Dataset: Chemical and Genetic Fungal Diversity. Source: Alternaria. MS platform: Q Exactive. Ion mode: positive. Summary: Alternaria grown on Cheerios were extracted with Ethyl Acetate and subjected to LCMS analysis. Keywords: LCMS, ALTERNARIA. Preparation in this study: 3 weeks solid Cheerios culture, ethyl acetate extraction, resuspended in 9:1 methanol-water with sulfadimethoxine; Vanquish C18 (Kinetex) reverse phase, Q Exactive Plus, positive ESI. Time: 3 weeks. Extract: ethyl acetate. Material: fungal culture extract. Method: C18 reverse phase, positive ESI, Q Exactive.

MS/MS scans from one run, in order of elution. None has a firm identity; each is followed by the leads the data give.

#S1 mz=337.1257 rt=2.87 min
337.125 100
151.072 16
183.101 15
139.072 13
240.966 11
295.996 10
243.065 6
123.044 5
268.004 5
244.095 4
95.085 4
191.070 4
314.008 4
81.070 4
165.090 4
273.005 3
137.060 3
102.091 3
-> Low-mass fragments fit 137.060 C8H9O2+, 123.044 C7H7O2+, 102.091 C5H12NO+, 95.085 C7H11+, 81.070 C6H9+. Formula: undetermined. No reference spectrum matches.

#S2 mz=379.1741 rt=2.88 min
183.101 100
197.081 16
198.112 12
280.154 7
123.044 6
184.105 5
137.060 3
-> Likely formula C20H26O7 ([M+H]+, ion C20H27O7+). Confidence 0.87.
Candidates for C20H26O7 [M+H]+, with the chance of each: CC(=O)CC1CCCC=CC(=O)OC(CC(C)=O)CCC(=O)C=CC(=O)O1 (in silico), p=0.09; 4,7,9,9'-Tetrahydroxy-3,3'-dimethoxy-8-O-4'-neolignan, COc1cc(C(O)C(CO)Oc2ccc(CCCO)cc2OC)ccc1O, p=0.05; other, p=0.86
Peaks: 197.081: C10H13O4+; 183.101: C10H15O3+; 123.044: C7H7O2+

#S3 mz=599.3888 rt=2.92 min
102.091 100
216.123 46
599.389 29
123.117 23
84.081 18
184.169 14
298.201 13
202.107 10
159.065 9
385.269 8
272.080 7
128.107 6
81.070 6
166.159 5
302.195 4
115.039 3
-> Candidate ion formulas, none certain: C31H55N2O9+ (88% of fragment height). Under C31H55N2O9+: peaks explained: 385.269 C20H37N2O5+, 298.201 C16H28NO4+, 216.123 C10H18NO4+, 202.107 C9H16NO4+, 184.169 C11H22NO+, 166.159 C11H20N+, 159.065 C7H11O4+, 128.107 C7H14NO+, 123.117 C9H15+, 102.091 C5H12NO+, 84.081 C5H10N+, 81.070 C6H9+. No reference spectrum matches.

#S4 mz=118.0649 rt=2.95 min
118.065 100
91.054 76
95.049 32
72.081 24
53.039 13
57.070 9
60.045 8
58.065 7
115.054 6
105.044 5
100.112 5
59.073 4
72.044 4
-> Ion formula C8H8N+; adduct and structure open. A better scan would help confirm this. Confidence 0.96.
Peaks: 118.065: precursor; 91.054: C7H7+; 53.039: C4H5+

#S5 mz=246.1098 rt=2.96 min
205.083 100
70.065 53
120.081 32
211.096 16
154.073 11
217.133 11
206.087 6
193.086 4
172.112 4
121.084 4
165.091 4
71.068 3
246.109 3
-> Best ion formula, uncertain: C12H17NNaO3+. Another ion of the same compound would help confirm this. Confidence 0.82.
Peaks: 246.109: precursor; 205.083: C10H14NaO3+; 193.086: C11H13O3+; 172.112: C12H14N+; 120.081: C8H10N+; 70.065: C4H8N+

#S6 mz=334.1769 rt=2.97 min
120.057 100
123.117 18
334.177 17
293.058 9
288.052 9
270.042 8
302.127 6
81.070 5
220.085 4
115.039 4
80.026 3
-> Likely formula C16H28ClNO4 ([M+H]+, ion C16H29ClNO4+). Confidence 0.74.
Candidates for C16H28ClNO4 [M+H]+, with the chance of each: CC1(C)CC(OC(=O)CCCC(=O)O)CC(C)(C)N1CCCl (in silico), p=0.14; other, p=0.86
Peaks: 334.177: precursor; 123.117: C9H15+; 120.057: C5H11ClN+; 81.070: C6H9+

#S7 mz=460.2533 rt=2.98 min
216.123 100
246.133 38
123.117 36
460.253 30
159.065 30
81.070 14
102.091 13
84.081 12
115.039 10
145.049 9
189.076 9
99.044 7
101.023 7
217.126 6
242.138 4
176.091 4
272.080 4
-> Likely formula C22H37NO9 ([M+H]+, ion C22H38NO9+). Confidence 0.84.
Candidates for C22H37NO9 [M+H]+, with the chance of each: COC(=O)CCC(=O)OC1CC(C)(C)N(CCOC(=O)CCC(=O)OCCO)C(C)(C)C1 (in silico), p=0.20; other, p=0.80
Peaks: 460.253: precursor; 246.133: C11H20NO5+; 242.138: C12H20NO4+; 216.123: C10H18NO4+; 189.076: C8H13O5+; 176.091: C7H14NO4+; 159.065: C7H11O4+; 145.049: C6H9O4+; 123.117: C9H15+; 115.039: C5H7O3+; 102.091: C5H12NO+; 101.023: C4H5O3+; 99.044: C5H7O2+; 84.081: C5H10N+; 81.070: C6H9+

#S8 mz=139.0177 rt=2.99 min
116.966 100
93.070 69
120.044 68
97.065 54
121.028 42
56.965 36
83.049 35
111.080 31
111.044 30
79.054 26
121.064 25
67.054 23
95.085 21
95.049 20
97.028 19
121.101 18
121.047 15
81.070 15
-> Formula: undetermined. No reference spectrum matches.
